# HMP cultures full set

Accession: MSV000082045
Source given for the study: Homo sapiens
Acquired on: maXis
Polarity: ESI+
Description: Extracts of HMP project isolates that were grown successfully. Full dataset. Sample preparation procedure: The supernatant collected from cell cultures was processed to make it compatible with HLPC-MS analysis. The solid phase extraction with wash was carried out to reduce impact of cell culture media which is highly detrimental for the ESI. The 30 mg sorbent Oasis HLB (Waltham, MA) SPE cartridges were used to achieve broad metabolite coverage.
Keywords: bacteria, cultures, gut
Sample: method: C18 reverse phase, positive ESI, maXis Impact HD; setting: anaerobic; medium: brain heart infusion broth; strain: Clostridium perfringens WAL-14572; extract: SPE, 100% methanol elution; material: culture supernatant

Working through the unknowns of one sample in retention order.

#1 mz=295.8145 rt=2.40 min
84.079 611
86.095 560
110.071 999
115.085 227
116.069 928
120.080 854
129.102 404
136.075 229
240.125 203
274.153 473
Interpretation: By mass alone: 86.095 C5H12N+. Often a marker: 86.095 (leucine or isoleucine immonium); isomers are possible.

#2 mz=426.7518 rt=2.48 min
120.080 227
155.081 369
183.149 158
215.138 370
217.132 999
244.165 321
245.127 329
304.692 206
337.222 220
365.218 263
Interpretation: No confident match or formula.

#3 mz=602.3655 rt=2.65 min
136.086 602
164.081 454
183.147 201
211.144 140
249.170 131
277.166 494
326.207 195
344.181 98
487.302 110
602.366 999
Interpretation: No confident match or formula.

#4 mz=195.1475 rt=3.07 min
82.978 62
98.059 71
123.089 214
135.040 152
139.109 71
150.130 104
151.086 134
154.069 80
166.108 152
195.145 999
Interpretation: Unknown.

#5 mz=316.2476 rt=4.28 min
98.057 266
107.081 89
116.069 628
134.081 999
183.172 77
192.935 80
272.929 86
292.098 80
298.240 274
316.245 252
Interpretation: Ion formula C17H34NO4+; adduct and structure open.

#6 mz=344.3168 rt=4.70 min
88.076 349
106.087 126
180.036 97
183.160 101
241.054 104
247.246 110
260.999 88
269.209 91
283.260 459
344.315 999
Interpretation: Likely formula C20H41NO3 ([M+H]+, ion C20H42NO3+).

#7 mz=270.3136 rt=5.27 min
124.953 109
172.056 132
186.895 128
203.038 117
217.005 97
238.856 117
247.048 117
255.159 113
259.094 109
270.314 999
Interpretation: Best ion formula, uncertain: C18H40N+. A better scan would help confirm this.

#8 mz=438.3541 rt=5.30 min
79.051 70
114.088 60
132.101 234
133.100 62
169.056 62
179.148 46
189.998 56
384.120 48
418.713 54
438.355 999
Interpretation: Best ion formula, uncertain: C24H49NNaO4+. Another ion of the same compound would help confirm this.
